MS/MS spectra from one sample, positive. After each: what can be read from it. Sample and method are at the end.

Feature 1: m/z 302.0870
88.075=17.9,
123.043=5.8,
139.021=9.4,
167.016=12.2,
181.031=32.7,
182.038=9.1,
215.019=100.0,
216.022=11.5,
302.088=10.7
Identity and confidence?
Likely formula C13H19NO3S2 ([M+H]+, ion C13H20NO3S2+). Estimated probability 0.72. Elutes at 187 s.
Peaks:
- 88.075: C4H10NO+
- 123.043: C7H7O2+
- 139.021: C7H7OS+
- 167.016: C8H7O2S+
- 181.031: C9H9O2S+
- 215.019: C9H11O2S2+
- 302.088: precursor

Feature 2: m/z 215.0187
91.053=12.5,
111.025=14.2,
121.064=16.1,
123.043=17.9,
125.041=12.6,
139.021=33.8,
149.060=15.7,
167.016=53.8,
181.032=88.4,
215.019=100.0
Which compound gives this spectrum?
Likely formula C9H10O2S2 ([M+H]+, ion C9H11O2S2+). Estimated probability 0.84. Elutes at 187 s.
Peaks:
- 91.053: C7H7+
- 111.025: C6H7S+
- 121.064: C8H9O+
- 123.043: C7H7O2+
- 125.041: C7H9S+
- 139.021: C7H7OS+
- 149.060: C9H9O2+
- 167.016: C8H7O2S+
- 181.032: C9H9O2S+
- 215.019: precursor
Candidates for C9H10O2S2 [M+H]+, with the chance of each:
- CSC1=C(SC)C(=O)C(C)=CC1=O, p=0.15
- CSC1=CC(=O)C(C)=C(SC)C1=O (in silico), p=0.08
- CSC1=CC(=O)C(SC)=C(C)C1=O (in silico), p=0.04
- other, p=0.73

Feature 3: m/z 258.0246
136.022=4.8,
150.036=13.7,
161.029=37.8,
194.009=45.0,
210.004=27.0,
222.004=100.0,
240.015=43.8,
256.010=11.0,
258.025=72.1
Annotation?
Losses from the precursor: H2O to 240.015, 2 H2O to 222.004, CH2O2 + H2O to 194.009. Formula candidates: C10H12NO3S2+ 0.70. If right, neutral C10H11NO3S2, [M+H]+. Under C10H12NO3S2+: fragments: 240.015 C10H10NO2S2+, 222.004 C10H8NOS2+, 210.004 C9H8NOS2+, 194.009 C9H8NS2+, 150.036 C8H8NS+, 136.022 C7H6NS+. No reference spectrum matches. Elutes at 248 s.

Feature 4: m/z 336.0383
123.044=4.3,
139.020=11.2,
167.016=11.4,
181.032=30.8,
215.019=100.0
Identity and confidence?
Formula candidates: C11H14NO9S+ 0.49. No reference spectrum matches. Elutes at 262 s.

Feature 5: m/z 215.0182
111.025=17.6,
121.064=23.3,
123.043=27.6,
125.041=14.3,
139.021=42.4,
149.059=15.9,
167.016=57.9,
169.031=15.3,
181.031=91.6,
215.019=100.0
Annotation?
Likely formula C9H10O2S2 ([M+H]+, ion C9H11O2S2+). Estimated probability 0.84. Elutes at 265 s.
Peaks:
- 111.025: C6H7S+
- 121.064: C8H9O+
- 123.043: C7H7O2+
- 125.041: C7H9S+
- 139.021: C7H7OS+
- 149.059: C9H9O2+
- 167.016: C8H7O2S+
- 169.031: C8H9O2S+
- 181.031: C9H9O2S+
- 215.019: precursor
Candidates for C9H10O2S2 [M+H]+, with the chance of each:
- CSC1=C(SC)C(=O)C(C)=CC1=O, p=0.15
- CSC1=CC(=O)C(C)=C(SC)C1=O (in silico), p=0.08
- CSC1=CC(=O)C(SC)=C(C)C1=O (in silico), p=0.04
- other, p=0.73

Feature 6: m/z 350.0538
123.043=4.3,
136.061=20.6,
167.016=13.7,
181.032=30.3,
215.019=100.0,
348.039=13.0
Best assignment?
Formula candidates: C12H16NO9S+ 0.51. Under C12H16NO9S+: fragments: 215.019 C8H7O7+, 181.032 C9H9O2S+, 167.016 C8H7O2S+, 136.061 C4H10NO4+, 123.043 C7H7O2+. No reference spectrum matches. Elutes at 276 s.

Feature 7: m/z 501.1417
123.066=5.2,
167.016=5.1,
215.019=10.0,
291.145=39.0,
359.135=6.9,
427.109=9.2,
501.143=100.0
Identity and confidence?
Formula candidates: C22H29O11S+ 0.37. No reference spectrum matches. Elutes at 279 s.

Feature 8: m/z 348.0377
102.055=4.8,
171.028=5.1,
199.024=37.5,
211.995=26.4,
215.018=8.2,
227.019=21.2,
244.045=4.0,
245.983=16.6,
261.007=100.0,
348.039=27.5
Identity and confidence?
Formula candidates: C12H14NO9S+ 0.59. If right, neutral C12H13NO9S, [M+H]+. Under C12H14NO9S+: main product ions: 261.007 C9H9O7S+, 244.045 C9H10NO7+, 227.019 C9H7O7+, 215.018 C8H7O7+, 199.024 C8H7O6+, 102.055 C4H8NO2+. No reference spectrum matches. Elutes at 297 s.

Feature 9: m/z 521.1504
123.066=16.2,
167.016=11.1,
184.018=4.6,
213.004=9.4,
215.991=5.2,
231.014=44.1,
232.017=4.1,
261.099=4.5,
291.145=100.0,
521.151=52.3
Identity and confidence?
Formula candidates: C25H29O10S+ 0.13. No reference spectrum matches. Elutes at 311 s.

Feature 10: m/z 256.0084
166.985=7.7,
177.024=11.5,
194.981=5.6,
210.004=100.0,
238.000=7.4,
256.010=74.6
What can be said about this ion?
Tentatively 2-[(6-methoxy-1,3-benzothiazol-2-yl)sulfanyl]acetic acid, COc1ccc2nc(SCC(=O)O)sc2c1 or a related isomer (C10H9NO3S2, [M+H]+). Estimated probability 0.51. Elutes at 322 s.
Peaks:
- 210.004: C9H8NOS2+
- 238.000: C10H8NO2S2+
- 256.010: precursor
Candidates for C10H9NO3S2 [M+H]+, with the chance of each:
- 2-[(6-methoxy-1,3-benzothiazol-2-yl)sulfanyl]acetic acid, COc1ccc2nc(SCC(=O)O)sc2c1, p=0.44
- 2-[(5-methoxy-1,3-benzothiazol-2-yl)sulfanyl]acetic acid, COc1ccc2sc(SCC(=O)O)nc2c1, p=0.10
- other, p=0.46

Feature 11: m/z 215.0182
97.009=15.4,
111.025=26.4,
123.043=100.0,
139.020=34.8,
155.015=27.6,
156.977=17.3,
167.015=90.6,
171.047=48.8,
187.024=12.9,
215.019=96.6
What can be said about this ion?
Losses from the precursor: CO to 187.024, CH4S to 167.015. Formula candidates: C9H11O2S2+ 0.76. Under C9H11O2S2+: fragment formulas: 187.024 C8H11OS2+, 171.047 C8H11O2S+, 167.015 C8H7O2S+, 156.977 C6H5OS2+, 155.015 C7H7O2S+, 139.020 C7H7OS+, 123.043 C7H7O2+, 111.025 C6H7S+, 97.009 C5H5S+. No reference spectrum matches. Elutes at 325 s.

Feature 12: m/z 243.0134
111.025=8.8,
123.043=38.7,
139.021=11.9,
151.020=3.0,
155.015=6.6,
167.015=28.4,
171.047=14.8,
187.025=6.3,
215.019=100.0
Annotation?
Losses from the precursor: CO to 215.019. Formula candidates: C10H11O3S2+ 0.65. If right, neutral C10H10O3S2, [M+H]+. Under C10H11O3S2+: fragments: 215.019 C9H11O2S2+, 187.025 C8H11OS2+, 171.047 C8H11O2S+, 167.015 C8H7O2S+, 155.015 C7H7O2S+, 139.021 C7H7OS+, 123.043 C7H7O2+, 111.025 C6H7S+. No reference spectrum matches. Elutes at 325 s.

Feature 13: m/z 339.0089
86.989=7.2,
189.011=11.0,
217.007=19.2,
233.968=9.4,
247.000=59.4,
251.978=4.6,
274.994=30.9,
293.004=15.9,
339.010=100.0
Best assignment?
Tentative composition C13H11N2O5S2+. Estimated probability 0.68. Elutes at 332 s.
Peaks:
- 86.989: C3H3OS+
- 189.011: C9H5N2OS+
- 247.000: C11H7N2OS2+
- 251.978: C10H6NO3S2+
- 274.994: C12H7N2O2S2+
- 293.004: C12H9N2O3S2+
- 339.010: precursor

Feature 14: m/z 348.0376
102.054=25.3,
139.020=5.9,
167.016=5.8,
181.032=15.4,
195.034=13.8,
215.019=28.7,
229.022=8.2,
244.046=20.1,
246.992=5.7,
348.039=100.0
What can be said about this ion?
Tentative composition C13H18NO4S3+. Estimated probability 0.53. Elutes at 336 s.
Peaks:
- 102.054: C4H8NO2+
- 139.020: C7H7OS+
- 167.016: C8H7O2S+
- 181.032: C9H9O2S+
- 215.019: C9H11O2S2+
- 244.046: C10H14NO2S2+
- 246.992: C9H11O2S3+
- 348.039: precursor

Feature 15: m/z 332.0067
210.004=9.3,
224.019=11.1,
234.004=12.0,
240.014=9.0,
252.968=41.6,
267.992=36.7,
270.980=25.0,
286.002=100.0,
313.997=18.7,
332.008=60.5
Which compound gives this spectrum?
Tentative composition C12H14NO4S3+. Estimated probability 0.68. Elutes at 337 s.
Peaks:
- 210.004: C9H8NOS2+
- 224.019: C10H10NOS2+
- 234.004: C11H8NOS2+
- 240.014: C10H10NO2S2+
- 267.992: C11H10NOS3+
- 286.002: C11H12NO2S3+
- 313.997: C12H12NO3S3+
- 332.008: precursor

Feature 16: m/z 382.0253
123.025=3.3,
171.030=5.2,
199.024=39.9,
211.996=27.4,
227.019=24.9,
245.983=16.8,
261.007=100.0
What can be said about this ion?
Formula candidates: C12H16NO9S2+ 0.11. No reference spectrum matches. Elutes at 350 s.

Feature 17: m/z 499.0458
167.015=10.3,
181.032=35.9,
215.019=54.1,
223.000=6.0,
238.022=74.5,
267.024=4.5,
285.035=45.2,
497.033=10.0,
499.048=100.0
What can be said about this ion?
Formula candidates: C19H19N2O10S2+ 0.09. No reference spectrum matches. Elutes at 372 s.

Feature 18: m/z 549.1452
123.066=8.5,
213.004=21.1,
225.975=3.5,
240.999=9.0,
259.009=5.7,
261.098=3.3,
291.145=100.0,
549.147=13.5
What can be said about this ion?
Formula candidates: C22H29O16+ 0.69. Under C22H29O16+: peaks explained: 291.145 C13H23O7+, 259.009 C9H7O9+, 240.999 C9H5O8+, 213.004 C8H5O7+, 123.066 C4H11O4+. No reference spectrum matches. Elutes at 377 s.

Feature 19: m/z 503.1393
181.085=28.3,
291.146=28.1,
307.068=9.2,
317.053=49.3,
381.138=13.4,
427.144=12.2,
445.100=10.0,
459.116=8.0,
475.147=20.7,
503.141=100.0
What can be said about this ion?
Likely formula C23H26N4O5S2 ([M+H]+, ion C23H27N4O5S2+). Estimated probability 0.73. Elutes at 404 s.
Peaks:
- 181.085: C10H13O3+
- 445.100: C20H21N4O4S2+
- 459.116: C21H23N4O4S2+
- 475.147: C22H27N4O4S2+
- 503.141: precursor

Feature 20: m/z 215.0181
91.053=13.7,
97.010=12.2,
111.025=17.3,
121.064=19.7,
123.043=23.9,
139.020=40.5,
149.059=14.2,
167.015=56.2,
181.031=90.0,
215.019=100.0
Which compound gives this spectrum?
Likely formula C9H10O2S2 ([M+H]+, ion C9H11O2S2+). Estimated probability 0.84. Elutes at 405 s.
Peaks:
- 91.053: C7H7+
- 97.010: C5H5S+
- 111.025: C6H7S+
- 121.064: C8H9O+
- 123.043: C7H7O2+
- 139.020: C7H7OS+
- 149.059: C9H9O2+
- 167.015: C8H7O2S+
- 181.031: C9H9O2S+
- 215.019: precursor
Candidates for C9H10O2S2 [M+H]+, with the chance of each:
- CSC1=C(SC)C(=O)C(C)=CC1=O, p=0.17
- CSC1=CC(=O)C(C)=C(SC)C1=O (in silico), p=0.08
- CSC1=CC(=O)C(SC)=C(C)C1=O (in silico), p=0.04
- other, p=0.71

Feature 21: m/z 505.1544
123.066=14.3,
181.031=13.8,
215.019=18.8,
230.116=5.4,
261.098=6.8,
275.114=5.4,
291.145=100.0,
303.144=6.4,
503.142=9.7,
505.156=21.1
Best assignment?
Formula candidates: C25H29O9S+ 0.10. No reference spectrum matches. Elutes at 415 s.

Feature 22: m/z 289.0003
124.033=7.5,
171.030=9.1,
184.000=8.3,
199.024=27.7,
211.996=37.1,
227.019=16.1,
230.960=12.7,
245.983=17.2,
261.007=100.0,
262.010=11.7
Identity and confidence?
Likely formula C11H12O3S3 ([M+H]+, ion C11H13O3S3+). Estimated probability 0.84. Elutes at 450 s.
Peaks:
- 171.030: C8H11S2+
- 199.024: C9H11OS2+
- 227.019: C10H11O2S2+
- 230.960: C8H7O2S3+
- 261.007: C10H13O2S3+
Candidates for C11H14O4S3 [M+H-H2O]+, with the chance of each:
- CSc1c(O)c(SC)c(SC)c(O)c1CC(=O)O, p=0.11
- other, p=0.89

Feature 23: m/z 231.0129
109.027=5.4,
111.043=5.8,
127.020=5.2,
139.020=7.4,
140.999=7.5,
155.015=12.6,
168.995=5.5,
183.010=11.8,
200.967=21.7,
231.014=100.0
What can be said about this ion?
Losses from the precursor: CH4S to 183.010. Formula candidates: C9H11O3S2+ 0.52. If right, neutral C9H10O3S2, [M+H]+. Under C9H11O3S2+: fragment formulas: 200.967 C7H5O3S2+, 183.010 C8H7O3S+, 168.995 C7H5O3S+, 155.015 C7H7O2S+, 140.999 C6H5O2S+, 139.020 C7H7OS+, 127.020 C6H7OS+, 111.043 C6H7O2+, 109.027 C6H5O2+. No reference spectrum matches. Elutes at 491 s.

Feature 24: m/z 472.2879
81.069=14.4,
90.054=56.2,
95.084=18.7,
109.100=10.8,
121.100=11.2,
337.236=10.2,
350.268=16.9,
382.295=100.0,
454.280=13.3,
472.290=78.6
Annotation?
Likely formula C24H41NO8 ([M+H]+, ion C24H42NO8+). Estimated probability 0.83. Elutes at 555 s.
Peaks:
- 81.069: C6H9+
- 90.054: C3H8NO2+
- 95.084: C7H11+
- 109.100: C8H13+
- 121.100: C9H13+
- 337.236: C20H33O4+
- 350.268: C21H36NO3+
- 382.295: C22H40NO4+
- 454.280: C24H40NO7+
- 472.290: precursor

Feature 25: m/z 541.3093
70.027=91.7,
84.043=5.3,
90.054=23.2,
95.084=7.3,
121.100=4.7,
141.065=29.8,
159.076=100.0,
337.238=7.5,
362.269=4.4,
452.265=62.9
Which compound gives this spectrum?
Tentative composition C27H45N2O9+. Estimated probability 0.68. Elutes at 605 s.
Peaks:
- 70.027: C3H4NO+
- 84.043: C4H6NO+
- 90.054: C3H8NO2+
- 95.084: C7H11+
- 121.100: C9H13+
- 141.065: C6H9N2O2+
- 159.076: C6H11N2O3+
- 337.238: C20H33O4+
- 362.269: C22H36NO3+
- 452.265: C24H38NO7+

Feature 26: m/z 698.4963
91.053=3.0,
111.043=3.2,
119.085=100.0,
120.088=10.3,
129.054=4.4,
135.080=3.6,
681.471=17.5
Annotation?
Likely formula C42H64O7 ([M+NH4]+, ion C42H68NO7+). Estimated probability 0.72. Elutes at 1215 s.
Peaks:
- 119.085: C9H11+
- 129.054: C6H9O3+
- 681.471: C42H65O7+
Candidates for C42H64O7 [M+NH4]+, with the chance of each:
- CCCCCCCCCCCCCCCCCC(=O)OCC(O)C1OC(c2ccc(C)c(C)c2)OC2COC(c3ccc(C)c(C)c3)OC21, p=0.33
- other, p=0.67

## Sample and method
Organism: Burkholderia cenocepacia
MS platform: impact II
This injection: time: 48 h; strain: C5424; extract: C18 solid-phase extraction; medium: SCFM2; dose: 30 uM
Title: Burkholderia trimethoprim SCFM2vsLB
